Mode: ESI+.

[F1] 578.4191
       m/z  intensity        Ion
  104.1076          2
  124.9974          1
  184.0722         15 C5H15NO4P+
  296.3304         38 C20H42N+
  387.1759          1
  388.3928         81 C27H50N+
  560.4058          6 C30H59NO6P+
  576.5657          1
  578.4170        100 C30H61NO7P+ precursor
Annotation: Probably PC O-22:1, C30H60NO7P, as [M+H]+. It comes off at 3.5 min.

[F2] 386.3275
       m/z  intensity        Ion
   57.0703          3
   59.0616          4
   70.0750          2
   95.0853          3
   99.0076          7  C4H3O3+
  117.0202         12
  128.9479          3
  133.1030          3
  166.0933          3
  229.1436         50 C12H21O4+
  284.2968         80 C18H38NO+
  284.3246          2
  285.2964         15
  313.1241         10
  323.2293          8
  326.3049         98 C20H40NO2+
  326.3783          8
  341.0920         59
  341.2678         79 C20H37O4+
  341.3164         14
  341.3503          4
  369.1221          4
  369.2007         11
  369.2767         11
  369.3146          2
  369.3363         11
  369.3852          9
  386.3270        100 C22H44NO4+ precursor
Annotation: Tentative composition C22H44NO4+. It comes off at 3.5 min.

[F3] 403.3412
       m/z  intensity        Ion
   55.0572          2
   57.0794          5
   83.0476          3
   88.1104          4
  118.0856          3
  129.0649          2
  174.1707          2
  212.9367          1
  229.1449         10
  286.3134          2
  297.2760          5 C19H37O2+
  298.9331          3
  301.0244          4
  318.9199          6
  326.3017         19
  333.2011          3
  341.0967         10
  341.2611         12
  343.2559         19
  351.3259          6
  385.3297        100 C23H45O4+
  386.2144          3
  386.2565         17
  386.2934          5
  386.3299         27
  403.3452         22 C23H47O5+ precursor
Annotation: Ion C23H47O5+, likely [M+H]+ of C23H46O5; structure open. A better scan would help confirm this. It comes off at 3.5 min.
Candidates for C23H46O5 [M+H]+, with the chance of each: [3-hydroxy-2,2-bis(hydroxymethyl)propyl] octadecanoate, CCCCCCCCCCCCCCCCCC(=O)OCC(CO)(CO)CO (0.13); [2-hydroxy-3-(2-hydroxyethoxy)propyl] octadecanoate, CCCCCCCCCCCCCCCCCC(=O)OCC(O)COCCO (0.07); not listed (0.80)

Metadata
Organism or sample type: Mus musculus
Preparation in this study: Plasma from 10-month-old offspring analysed by untargeted QTOF LC-MS; pooled plasma, experiment pool and lipid standard runs included.
Study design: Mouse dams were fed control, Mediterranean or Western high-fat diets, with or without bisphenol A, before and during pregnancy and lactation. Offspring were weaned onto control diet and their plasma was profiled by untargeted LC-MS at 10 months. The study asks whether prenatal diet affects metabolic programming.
Material: plasma
Treatment: maternal Mediterranean diet plus BPA
Time: 10 months
Study: Metabolomics Workbench ST000670 - GNPS - Exposure to high fat diets and bisphenol
